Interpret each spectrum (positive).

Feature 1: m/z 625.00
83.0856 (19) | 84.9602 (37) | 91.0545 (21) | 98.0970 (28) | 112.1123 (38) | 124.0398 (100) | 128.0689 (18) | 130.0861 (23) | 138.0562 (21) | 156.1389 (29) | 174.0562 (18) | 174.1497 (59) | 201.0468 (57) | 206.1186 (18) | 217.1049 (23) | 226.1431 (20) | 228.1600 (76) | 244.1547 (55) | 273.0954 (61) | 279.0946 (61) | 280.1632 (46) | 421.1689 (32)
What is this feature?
Likely inorganic or metal-containing ion. A better scan would help confirm this. Retention 2.5 min.

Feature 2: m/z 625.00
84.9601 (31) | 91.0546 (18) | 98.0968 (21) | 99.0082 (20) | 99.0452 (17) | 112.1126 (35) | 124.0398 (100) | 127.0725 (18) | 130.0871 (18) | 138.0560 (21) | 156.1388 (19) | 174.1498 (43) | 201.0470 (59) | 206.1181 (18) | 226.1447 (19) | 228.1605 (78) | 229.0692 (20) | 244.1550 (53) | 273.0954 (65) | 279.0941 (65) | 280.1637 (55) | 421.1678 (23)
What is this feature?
Likely inorganic or metal-containing ion. A better scan would help confirm this. Retention 2.5 min.

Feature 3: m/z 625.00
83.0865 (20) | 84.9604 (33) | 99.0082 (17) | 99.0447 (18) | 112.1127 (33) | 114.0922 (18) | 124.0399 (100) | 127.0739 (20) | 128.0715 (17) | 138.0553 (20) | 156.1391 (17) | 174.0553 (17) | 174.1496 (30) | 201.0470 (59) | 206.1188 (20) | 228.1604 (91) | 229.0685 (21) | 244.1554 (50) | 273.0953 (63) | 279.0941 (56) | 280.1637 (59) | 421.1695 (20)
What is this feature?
Likely inorganic or metal-containing ion. A better scan would help confirm this. Retention 2.5 min.

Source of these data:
Source given for the study: cover crops
Preparation in this study: Root exudates from hydroponic cultures; Acquity UPLC (T3 column) with Xevo G2-XS Q-TOF, positive mode, DIA acquisition.
Sample metadata: material: root exudate; method: UPLC T3 column, positive mode, Q-TOF DIA; setting: hydroponic
Title: CoverCrop RootExudates LCMS/MS DIA
Tags: cover crops, root exudates
Repository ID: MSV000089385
